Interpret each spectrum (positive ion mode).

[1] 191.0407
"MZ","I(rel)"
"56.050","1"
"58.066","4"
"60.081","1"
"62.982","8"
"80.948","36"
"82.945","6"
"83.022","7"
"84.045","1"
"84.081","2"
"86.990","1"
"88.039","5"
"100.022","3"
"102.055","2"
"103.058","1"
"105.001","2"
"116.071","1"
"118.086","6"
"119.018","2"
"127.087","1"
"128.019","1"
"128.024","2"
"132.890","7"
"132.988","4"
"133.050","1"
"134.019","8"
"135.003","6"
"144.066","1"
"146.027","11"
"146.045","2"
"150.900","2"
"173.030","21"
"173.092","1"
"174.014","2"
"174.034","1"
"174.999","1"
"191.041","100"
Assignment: Losses from the precursor: H2O to 173.030. It comes off at 0.3 min.

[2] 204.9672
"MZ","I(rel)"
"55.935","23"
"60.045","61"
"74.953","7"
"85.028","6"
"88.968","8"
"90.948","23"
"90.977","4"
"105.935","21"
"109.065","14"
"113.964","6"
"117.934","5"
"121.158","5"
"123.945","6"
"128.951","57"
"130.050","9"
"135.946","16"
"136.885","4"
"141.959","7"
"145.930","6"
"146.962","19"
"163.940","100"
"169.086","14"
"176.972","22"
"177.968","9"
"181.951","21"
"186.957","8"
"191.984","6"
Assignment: Likely inorganic or metal-containing ion. It comes off at 0.1 min.

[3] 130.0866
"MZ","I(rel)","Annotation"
"56.050","2",""
"74.024","1",""
"83.061","3",""
"84.045","16","C4H6NO+ (C2H6O lost)"
"84.081","100","C5H10N+ (CH2O2 lost)"
"85.084","6",""
"86.096","6","C5H12N+ (CO2 lost)"
"90.055","7","C3H8NO2+ (C3H4 lost)"
"102.055","2",""
"130.087","35","C6H12NO2+ (precursor)"
Assignment: [M+H]+ of C6H11NO2; best candidate, uncertain: Pipecolic acid, O=C(O)C1CCCCN1. Likely class: Carboxylic acids and derivatives. It comes off at 0.3 min.
Ranked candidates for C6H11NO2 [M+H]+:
  68% Pipecolic acid, O=C(O)C1CCCCN1
  32% not listed

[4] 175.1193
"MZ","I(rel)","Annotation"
"56.050","14","C3H6N+"
"56.965","15",""
"60.056","56",""
"60.081","6","C3H10N+"
"68.997","34","C3HO2+"
"70.065","100","C4H8N+"
"72.081","10","C4H10N+"
"84.960","17",""
"87.008","8",""
"88.039","15","C3H6NO2+ (C3H9N3 lost)"
"100.991","16",""
"102.055","67","C4H8NO2+ (C2H7N3 lost)"
"111.008","36",""
"112.076","7",""
"112.087","6","C5H10N3+ (CH5NO2 lost)"
"113.071","27","C5H9N2O+ (CH6N2O lost)"
"114.055","10","C5H8NO2+ (CH7N3 lost)"
"115.003","8",""
"115.087","13","C5H11N2O+ (CH4N2O lost)"
"116.071","55","C5H10NO2+ (CH5N3 lost)"
"117.055","8",""
"119.002","6",""
"128.107","6",""
"129.019","78",""
"130.032","7",""
"130.050","13",""
"130.098","22","C5H12N3O+ (CH3NO lost)"
"131.082","7","C5H11N2O2+ (CH4N2 lost)"
"134.045","14",""
"139.003","75",""
"140.006","5",""
"157.013","15",""
"158.093","20","C6H12N3O2+ (NH3 lost)"
"159.077","43",""
"165.007","11",""
"175.119","69","C6H15N4O2+ (precursor)"
Assignment: [M+H]+ of C6H14N4O2; best candidate, uncertain: Arginine, NC(N)=NCCCC(N)C(=O)O. It comes off at 0.3 min.
Ranked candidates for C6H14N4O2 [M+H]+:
  56% Arginine, NC(N)=NCCCC(N)C(=O)O
  44% not listed

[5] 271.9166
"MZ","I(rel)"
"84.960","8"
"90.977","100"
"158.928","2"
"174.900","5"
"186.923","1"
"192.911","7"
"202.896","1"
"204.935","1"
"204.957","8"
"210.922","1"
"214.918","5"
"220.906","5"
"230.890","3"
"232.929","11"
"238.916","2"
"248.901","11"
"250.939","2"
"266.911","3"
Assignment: Likely inorganic or metal-containing ion. It comes off at 0.2 min.

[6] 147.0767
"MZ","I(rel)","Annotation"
"56.050","4","C3H6N+ (C2H5NO3 lost)"
"58.066","5","C3H8N+ (C2H3NO3 lost)"
"58.995","2",""
"60.045","2",""
"61.029","1",""
"68.997","4","C3HO2+ (C2H10N2O lost)"
"72.081","1",""
"74.024","44","C2H4NO2+ (C3H7NO lost)"
"74.060","3",""
"84.045","100","C4H6NO+ (CH5NO2 lost)"
"84.081","31",""
"85.011","2",""
"85.028","2",""
"85.048","4",""
"85.084","2",""
"86.060","4",""
"86.990","1",""
"87.008","2",""
"87.044","2",""
"88.039","2",""
"100.076","1",""
"101.071","6","C4H9N2O+ (CH2O2 lost)"
"102.037","1",""
"102.055","12","C4H8NO2+ (CH3NO lost)"
"102.091","6",""
"103.039","2",""
"106.050","2",""
"120.012","2",""
"129.019","8",""
"130.050","85","C5H8NO3+ (NH3 lost)"
"130.087","15",""
"131.017","2",""
"131.054","5",""
"131.090","1",""
"147.077","5","C5H11N2O3+ (precursor)"
Assignment: Likely Glutamine, NC(=O)CCC(N)C(=O)O (C5H10N2O3, [M+H]+). It comes off at 0.3 min.
Ranked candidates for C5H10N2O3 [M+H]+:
  88% Glutamine, NC(=O)CCC(N)C(=O)O
  12% not listed

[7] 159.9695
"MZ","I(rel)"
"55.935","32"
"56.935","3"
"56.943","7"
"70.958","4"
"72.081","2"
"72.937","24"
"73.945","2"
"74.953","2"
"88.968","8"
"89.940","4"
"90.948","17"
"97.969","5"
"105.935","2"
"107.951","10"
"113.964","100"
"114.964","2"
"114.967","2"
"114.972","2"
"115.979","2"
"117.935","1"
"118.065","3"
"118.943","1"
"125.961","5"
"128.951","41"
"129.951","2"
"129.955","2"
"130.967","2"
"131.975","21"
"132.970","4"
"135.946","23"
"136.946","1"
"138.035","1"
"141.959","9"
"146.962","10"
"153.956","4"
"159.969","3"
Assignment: Likely inorganic or metal-containing ion. It comes off at 0.1 min.

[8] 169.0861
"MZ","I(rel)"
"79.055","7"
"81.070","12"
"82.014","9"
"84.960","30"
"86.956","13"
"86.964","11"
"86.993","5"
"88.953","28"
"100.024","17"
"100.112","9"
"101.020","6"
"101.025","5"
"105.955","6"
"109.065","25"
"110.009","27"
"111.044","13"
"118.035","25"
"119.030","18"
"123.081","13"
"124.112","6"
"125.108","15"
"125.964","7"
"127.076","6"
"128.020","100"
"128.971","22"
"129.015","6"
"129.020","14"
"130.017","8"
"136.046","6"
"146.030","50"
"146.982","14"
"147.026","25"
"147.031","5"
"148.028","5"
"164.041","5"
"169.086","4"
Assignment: Ion formula C9H13O3+; adduct and structure open. A better scan would help confirm this. Much of the strong signal is not assigned to this ion. It comes off at 0.2 min.

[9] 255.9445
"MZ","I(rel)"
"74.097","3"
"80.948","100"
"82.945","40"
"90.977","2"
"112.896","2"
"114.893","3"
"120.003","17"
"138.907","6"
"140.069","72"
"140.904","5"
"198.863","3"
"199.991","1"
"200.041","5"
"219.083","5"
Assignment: Likely inorganic or metal-containing ion. It comes off at 0.2 min.

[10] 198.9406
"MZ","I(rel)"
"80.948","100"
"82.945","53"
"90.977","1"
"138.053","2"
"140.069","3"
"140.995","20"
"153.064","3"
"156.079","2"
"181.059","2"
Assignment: Likely inorganic or metal-containing ion. It comes off at 0.2 min.

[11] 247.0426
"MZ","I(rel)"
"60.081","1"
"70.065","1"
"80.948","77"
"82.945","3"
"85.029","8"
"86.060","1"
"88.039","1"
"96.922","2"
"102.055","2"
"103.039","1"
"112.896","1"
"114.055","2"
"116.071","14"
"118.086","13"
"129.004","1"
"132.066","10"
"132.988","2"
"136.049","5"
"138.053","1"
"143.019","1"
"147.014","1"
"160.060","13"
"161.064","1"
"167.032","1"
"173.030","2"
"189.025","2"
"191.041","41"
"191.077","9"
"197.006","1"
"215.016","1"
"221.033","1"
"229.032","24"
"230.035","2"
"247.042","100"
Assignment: Best ion formula, uncertain: C7H12NaO8+. The call may need more than this one scan. Much of the strong signal is not assigned to this ion. It comes off at 0.3 min.

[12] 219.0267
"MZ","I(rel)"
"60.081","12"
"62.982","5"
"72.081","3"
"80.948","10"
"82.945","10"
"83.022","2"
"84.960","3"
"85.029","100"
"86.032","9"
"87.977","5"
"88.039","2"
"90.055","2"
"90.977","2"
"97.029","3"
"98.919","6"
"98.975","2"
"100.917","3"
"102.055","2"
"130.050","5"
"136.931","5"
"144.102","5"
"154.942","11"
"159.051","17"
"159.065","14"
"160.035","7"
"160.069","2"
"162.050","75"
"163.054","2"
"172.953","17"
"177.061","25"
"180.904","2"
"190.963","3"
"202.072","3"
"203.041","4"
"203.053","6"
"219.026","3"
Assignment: Best ion formula, uncertain: C6H12KO6+. A better scan would help confirm this. Much of the strong signal is not assigned to this ion. It comes off at 0.3 min.

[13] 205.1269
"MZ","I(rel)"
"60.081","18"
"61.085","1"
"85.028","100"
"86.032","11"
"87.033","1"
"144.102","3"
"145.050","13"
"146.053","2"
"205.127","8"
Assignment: Ion formula C9H18NO4+; adduct and structure open. What was isolated is the M+1 isotope of that ion. It comes off at 0.3 min.

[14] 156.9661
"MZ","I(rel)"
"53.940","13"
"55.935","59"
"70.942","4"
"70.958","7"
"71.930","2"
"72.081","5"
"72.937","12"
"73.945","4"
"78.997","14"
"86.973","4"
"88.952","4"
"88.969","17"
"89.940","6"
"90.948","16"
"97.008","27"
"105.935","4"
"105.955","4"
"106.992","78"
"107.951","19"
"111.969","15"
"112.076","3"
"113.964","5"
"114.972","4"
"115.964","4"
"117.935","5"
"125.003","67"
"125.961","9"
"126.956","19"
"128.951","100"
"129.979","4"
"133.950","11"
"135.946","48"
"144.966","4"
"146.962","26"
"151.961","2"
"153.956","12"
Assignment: Likely inorganic or metal-containing ion. It comes off at 0.2 min.

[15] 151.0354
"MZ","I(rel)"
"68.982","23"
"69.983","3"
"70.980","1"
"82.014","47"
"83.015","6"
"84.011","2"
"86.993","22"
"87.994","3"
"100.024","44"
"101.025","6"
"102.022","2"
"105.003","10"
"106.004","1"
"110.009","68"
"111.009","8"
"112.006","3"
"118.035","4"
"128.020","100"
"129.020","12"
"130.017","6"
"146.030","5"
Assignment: Likely magnesium adduct ion: MgC5H7N2O2+. It comes off at 0.2 min.

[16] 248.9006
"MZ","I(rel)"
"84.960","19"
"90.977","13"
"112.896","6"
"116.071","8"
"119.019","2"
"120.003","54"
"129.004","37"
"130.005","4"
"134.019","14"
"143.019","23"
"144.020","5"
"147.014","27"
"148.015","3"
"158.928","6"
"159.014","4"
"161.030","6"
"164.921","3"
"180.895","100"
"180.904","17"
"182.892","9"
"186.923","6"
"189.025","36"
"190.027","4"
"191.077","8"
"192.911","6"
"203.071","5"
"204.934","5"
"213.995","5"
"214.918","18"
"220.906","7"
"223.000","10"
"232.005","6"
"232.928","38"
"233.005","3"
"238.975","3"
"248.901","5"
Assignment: Likely inorganic or metal-containing ion. A better scan would help confirm this. It comes off at 0.2 min.

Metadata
Organism: Homo sapiens
Instrument: Q Exactive
Study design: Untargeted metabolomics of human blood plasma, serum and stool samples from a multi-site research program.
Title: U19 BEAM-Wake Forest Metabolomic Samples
Tags: Serum, Plasma, Fecal
